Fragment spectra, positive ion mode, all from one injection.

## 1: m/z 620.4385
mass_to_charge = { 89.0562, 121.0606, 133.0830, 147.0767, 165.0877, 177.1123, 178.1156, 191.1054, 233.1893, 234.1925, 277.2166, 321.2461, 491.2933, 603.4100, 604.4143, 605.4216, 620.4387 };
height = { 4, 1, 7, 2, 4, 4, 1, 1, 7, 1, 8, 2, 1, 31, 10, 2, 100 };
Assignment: Tentatively Igepal CA, CC(C)(C)CC(C)(C)c1ccc(OCCOCCOCCOCCOCCOCCOCCOCCOCCO)cc1 (C32H58O10, [M+NH4]+). Likely class: Benzene and substituted derivatives. Retention time: 9.7 min.
Annotated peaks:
177.1123 = C8H17O4+
233.1893 = C16H25O+
277.2166 = C18H29O2+
603.4100 = C32H59O10+
620.4387 = precursor
Candidates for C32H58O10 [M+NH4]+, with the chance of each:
0.59 Igepal CA, CC(C)(C)CC(C)(C)c1ccc(OCCOCCOCCOCCOCCOCCOCCOCCOCCO)cc1
0.13 CCCCCCCCc1ccc(OCCOCCOCCOCCOCCOCCOCCOCCOCCO)cc1
0.28 other

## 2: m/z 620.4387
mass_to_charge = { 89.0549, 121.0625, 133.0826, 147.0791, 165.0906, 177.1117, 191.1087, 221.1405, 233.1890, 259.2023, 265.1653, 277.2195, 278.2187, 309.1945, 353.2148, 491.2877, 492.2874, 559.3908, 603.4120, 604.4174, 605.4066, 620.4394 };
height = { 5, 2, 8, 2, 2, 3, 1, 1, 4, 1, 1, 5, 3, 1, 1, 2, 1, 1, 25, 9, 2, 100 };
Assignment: Tentatively Igepal CA, CC(C)(C)CC(C)(C)c1ccc(OCCOCCOCCOCCOCCOCCOCCOCCOCCO)cc1 (C32H58O10, [M+NH4]+). Retention time: 9.7 min.
Annotated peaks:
147.0791 = C10H11O+
165.0906 = C10H13O2+
177.1117 = C8H17O4+
233.1890 = C16H25O+
259.2023 = C18H27O+
265.1653 = C12H25O6+
491.2877 = C24H43O10+
603.4120 = C32H59O10+
620.4394 = precursor
Candidates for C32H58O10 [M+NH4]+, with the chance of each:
0.59 Igepal CA, CC(C)(C)CC(C)(C)c1ccc(OCCOCCOCCOCCOCCOCCOCCOCCOCCO)cc1
0.13 CCCCCCCCc1ccc(OCCOCCOCCOCCOCCOCCOCCOCCOCCO)cc1
0.28 other

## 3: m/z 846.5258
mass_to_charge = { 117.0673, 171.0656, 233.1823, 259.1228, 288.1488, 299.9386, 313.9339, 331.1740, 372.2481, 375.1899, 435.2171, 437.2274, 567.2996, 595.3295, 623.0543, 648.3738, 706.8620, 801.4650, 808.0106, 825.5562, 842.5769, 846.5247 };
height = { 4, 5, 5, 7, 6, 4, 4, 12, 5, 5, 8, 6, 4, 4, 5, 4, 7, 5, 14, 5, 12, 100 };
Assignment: Losses from the precursor: C2H7N to 801.4650. Retention time: 9.7 min.

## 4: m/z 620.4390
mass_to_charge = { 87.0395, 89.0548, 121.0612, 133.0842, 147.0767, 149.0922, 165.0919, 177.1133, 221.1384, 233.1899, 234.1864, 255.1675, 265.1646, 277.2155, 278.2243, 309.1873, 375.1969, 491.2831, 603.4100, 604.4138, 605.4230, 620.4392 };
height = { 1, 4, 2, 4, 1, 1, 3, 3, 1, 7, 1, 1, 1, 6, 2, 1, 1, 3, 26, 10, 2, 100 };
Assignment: Tentatively Igepal CA, CC(C)(C)CC(C)(C)c1ccc(OCCOCCOCCOCCOCCOCCOCCOCCOCCO)cc1 (C32H58O10, [M+NH4]+). Likely class: Benzene and substituted derivatives. Retention time: 9.7 min.
Annotated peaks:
165.0919 = C10H13O2+
221.1384 = C10H21O5+
233.1899 = C16H25O+
234.1864 = C15H24NO+
265.1646 = C12H25O6+
277.2155 = C18H29O2+
491.2831 = C24H43O10+
603.4100 = C32H59O10+
620.4392 = precursor
Candidates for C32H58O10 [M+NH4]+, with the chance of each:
0.58 Igepal CA, CC(C)(C)CC(C)(C)c1ccc(OCCOCCOCCOCCOCCOCCOCCOCCOCCO)cc1
0.13 CCCCCCCCc1ccc(OCCOCCOCCOCCOCCOCCOCCOCCOCCO)cc1
0.29 other

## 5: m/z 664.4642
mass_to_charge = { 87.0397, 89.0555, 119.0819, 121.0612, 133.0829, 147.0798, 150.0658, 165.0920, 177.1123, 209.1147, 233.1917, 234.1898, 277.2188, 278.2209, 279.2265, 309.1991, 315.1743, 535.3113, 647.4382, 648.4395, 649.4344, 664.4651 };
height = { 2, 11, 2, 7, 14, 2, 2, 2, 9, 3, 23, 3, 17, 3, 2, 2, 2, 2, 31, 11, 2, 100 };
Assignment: Tentatively Oxtoxynol-10, CC(C)(C)CC(C)(C)c1ccc(OCCOCCOCCOCCOCCOCCOCCOCCOCCOCCO)cc1 (C34H62O11, [M+NH4]+). Retention time: 9.7 min.

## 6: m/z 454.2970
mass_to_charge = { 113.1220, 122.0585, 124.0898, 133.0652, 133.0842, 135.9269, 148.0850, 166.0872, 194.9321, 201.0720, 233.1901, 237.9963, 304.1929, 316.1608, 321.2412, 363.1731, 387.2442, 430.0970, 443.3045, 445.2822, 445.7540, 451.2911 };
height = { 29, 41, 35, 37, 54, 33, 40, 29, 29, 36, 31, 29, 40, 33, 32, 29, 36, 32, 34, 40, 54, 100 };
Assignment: No annotation. Retention time: 9.7 min.

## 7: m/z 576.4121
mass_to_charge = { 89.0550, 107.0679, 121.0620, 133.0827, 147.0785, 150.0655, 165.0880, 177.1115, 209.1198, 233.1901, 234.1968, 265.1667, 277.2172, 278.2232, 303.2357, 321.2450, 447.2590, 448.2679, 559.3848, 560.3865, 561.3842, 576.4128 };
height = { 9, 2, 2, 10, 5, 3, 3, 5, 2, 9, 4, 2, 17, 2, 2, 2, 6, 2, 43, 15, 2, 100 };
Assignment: Likely Anapoe-X-114, CC(C)(C)CC(C)(C)c1ccc(OCCOCCOCCOCCOCCOCCOCCOCCO)cc1 (C30H54O9, [M+NH4]+). Retention time: 9.8 min.
Annotated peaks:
147.0785 = C10H11O+
177.1115 = C8H17O4+
233.1901 = C16H25O+
277.2172 = C18H29O2+
447.2590 = C22H39O9+
559.3848 = C30H55O9+
576.4128 = precursor
Candidates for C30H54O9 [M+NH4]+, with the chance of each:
0.73 Anapoe-X-114, CC(C)(C)CC(C)(C)c1ccc(OCCOCCOCCOCCOCCOCCOCCOCCO)cc1
0.04 CCCCCCCCc1ccc(OCCOCCOCCOCCOCCOCCOCCOCCO)cc1
0.23 other

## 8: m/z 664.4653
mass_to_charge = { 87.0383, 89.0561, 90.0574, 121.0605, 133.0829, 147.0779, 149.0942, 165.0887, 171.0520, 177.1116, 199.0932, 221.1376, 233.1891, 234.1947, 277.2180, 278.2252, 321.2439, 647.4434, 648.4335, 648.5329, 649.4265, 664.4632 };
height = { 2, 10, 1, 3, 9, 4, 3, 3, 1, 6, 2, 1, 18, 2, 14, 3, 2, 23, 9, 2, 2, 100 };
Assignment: Composition C34H66NO11+; not identified further. A better scan would help confirm this. Retention time: 9.8 min.

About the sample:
Organism: Citrus sinensis
MS platform: maXis 4G
This injection: extract: ethanol (100%); material: leaf
Study: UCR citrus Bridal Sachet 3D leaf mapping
Tags: citrus, orange, HLB, greening, leaf
